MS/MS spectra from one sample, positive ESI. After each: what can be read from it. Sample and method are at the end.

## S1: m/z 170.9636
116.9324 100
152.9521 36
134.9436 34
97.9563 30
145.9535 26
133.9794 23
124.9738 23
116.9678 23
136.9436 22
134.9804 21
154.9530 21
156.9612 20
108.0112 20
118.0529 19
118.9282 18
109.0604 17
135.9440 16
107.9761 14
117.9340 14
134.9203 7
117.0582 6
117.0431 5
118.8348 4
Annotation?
Reads as inorganic or metal-containing ion. Retention time: 1.2 min.

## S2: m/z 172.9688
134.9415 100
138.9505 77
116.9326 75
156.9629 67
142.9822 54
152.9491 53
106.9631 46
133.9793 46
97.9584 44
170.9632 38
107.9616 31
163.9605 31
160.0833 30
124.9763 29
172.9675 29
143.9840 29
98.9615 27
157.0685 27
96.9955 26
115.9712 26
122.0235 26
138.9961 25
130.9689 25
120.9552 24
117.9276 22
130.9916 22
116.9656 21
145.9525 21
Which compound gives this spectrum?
Reads as inorganic or metal-containing ion. Retention time: 1.0 min.

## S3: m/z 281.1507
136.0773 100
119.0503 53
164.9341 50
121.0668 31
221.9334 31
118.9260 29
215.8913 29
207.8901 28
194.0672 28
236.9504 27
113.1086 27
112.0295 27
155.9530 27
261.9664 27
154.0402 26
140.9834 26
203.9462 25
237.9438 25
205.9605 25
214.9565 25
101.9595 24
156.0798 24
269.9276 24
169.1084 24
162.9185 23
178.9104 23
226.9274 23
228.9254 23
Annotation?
Tentative composition C14H21N2O4+. This scan alone may not settle the call. Much of the strong signal is not assigned to this ion. Retention time: 1.0 min.

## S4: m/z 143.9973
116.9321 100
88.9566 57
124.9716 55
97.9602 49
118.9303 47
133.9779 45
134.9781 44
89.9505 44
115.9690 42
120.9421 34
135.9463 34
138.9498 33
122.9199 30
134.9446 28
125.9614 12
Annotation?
Reads as inorganic or metal-containing ion. Retention time: 1.1 min.

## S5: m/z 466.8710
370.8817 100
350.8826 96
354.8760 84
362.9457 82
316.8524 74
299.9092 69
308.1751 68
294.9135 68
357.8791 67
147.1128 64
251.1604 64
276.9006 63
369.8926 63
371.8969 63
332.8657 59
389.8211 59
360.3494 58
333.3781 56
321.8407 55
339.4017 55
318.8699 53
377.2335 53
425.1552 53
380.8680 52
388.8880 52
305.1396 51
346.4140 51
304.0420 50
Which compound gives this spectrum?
Reads as inorganic or metal-containing ion. Retention time: 1.3 min.

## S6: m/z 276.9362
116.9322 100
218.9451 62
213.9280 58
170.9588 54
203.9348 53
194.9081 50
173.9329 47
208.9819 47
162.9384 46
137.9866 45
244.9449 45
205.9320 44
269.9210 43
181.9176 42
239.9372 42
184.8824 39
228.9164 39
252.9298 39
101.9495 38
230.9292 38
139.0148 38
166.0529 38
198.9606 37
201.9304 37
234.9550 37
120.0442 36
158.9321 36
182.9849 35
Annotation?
Reads as inorganic or metal-containing ion. Retention time: 1.3 min.

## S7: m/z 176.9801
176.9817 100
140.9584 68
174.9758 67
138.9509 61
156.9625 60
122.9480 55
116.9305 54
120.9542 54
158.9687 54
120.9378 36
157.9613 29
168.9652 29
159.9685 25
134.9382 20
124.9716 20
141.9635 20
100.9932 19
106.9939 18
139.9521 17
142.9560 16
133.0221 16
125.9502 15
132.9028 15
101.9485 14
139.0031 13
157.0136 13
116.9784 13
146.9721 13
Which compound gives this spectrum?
Reads as inorganic or metal-containing ion. Retention time: 1.3 min.

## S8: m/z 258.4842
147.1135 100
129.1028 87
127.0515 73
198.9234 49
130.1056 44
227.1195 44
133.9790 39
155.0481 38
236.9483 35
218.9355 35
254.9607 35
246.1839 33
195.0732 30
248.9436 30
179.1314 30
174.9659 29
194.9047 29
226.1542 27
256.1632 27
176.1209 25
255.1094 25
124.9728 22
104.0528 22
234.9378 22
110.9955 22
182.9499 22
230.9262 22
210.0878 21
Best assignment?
No annotation. Retention time: 1.1 min.

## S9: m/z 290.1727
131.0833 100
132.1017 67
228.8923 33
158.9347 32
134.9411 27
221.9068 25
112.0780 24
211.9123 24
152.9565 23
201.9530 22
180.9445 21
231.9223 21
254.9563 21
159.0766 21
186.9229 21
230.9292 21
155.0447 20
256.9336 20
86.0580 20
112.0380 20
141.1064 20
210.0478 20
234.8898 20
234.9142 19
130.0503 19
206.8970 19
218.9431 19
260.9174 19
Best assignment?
No annotation. Retention time: 1.0 min.

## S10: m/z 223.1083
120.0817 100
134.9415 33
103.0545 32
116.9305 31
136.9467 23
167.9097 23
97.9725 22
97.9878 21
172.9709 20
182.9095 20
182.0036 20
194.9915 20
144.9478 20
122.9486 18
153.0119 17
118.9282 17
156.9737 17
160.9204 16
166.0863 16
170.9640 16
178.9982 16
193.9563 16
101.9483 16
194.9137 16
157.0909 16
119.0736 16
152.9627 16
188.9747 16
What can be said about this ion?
Tentative composition C11H15N2O3+. This scan alone may not settle the call. Much of the strong signal is not assigned to this ion. Retention time: 1.2 min.

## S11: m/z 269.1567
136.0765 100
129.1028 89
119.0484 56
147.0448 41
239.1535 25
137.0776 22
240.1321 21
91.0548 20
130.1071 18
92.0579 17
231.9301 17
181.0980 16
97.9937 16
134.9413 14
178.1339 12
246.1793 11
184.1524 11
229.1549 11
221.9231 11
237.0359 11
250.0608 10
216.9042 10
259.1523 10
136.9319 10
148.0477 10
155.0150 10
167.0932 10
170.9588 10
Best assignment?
Unknown. Retention time: 1.2 min.

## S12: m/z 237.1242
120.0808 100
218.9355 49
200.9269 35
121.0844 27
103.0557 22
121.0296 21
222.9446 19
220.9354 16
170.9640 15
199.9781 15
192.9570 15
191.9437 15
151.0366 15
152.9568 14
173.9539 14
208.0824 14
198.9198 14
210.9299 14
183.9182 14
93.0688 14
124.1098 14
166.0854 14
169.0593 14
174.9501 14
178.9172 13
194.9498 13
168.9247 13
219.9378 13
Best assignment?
Composition C12H17N2O3+; not identified further. This scan alone may not settle the call. Much of the strong signal is not assigned to this ion. Retention time: 1.2 min.

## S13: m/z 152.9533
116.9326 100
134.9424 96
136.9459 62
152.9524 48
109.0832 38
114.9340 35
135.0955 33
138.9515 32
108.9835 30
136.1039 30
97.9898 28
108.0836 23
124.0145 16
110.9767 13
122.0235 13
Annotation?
Reads as inorganic or metal-containing ion. This scan alone may not settle the call. Retention time: 1.1 min.

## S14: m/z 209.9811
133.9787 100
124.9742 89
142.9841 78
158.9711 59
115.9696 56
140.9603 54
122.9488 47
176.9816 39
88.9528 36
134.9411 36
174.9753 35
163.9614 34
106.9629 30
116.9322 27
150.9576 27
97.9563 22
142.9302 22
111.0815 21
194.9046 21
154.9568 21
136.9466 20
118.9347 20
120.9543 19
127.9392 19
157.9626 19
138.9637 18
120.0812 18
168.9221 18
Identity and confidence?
Reads as inorganic or metal-containing ion. Retention time: 1.1 min.

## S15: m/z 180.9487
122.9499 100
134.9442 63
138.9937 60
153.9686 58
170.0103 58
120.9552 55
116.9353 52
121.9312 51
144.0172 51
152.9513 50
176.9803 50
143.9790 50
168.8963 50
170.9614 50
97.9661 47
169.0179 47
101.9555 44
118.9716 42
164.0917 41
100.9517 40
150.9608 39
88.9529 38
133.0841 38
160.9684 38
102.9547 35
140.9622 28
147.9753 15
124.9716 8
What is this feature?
Reads as inorganic or metal-containing ion. Retention time: 1.2 min.

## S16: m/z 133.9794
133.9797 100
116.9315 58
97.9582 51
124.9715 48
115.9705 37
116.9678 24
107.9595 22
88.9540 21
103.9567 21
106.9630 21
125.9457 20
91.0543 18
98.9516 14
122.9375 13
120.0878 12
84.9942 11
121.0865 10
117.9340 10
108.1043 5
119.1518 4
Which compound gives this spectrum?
Reads as inorganic or metal-containing ion. Retention time: 1.0 min.

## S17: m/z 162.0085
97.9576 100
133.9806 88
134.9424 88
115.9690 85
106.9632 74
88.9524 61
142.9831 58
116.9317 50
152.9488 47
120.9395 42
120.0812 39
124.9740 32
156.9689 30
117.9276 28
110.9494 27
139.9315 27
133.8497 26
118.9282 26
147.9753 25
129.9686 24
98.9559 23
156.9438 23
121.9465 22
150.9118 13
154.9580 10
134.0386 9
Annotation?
Reads as inorganic or metal-containing ion. Retention time: 1.2 min.

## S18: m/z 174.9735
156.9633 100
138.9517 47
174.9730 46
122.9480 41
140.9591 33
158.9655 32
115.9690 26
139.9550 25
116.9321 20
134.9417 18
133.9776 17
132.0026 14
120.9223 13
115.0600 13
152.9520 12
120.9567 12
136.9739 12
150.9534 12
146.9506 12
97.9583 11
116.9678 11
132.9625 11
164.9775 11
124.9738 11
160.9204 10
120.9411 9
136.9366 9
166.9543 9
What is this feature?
Reads as inorganic or metal-containing ion. Retention time: 1.2 min.

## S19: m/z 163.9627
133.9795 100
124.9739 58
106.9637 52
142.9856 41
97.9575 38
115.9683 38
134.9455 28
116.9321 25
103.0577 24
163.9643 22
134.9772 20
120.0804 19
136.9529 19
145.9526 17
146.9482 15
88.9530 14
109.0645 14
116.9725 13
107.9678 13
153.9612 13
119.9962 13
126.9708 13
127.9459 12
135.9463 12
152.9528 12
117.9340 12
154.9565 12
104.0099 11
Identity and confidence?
Reads as inorganic or metal-containing ion. Retention time: 1.1 min.

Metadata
Species: Homo sapiens
Acquired on: maXis
Preparation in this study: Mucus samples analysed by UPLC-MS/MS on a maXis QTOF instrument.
Material: sinus mucus
Project: CF sinusitis samples
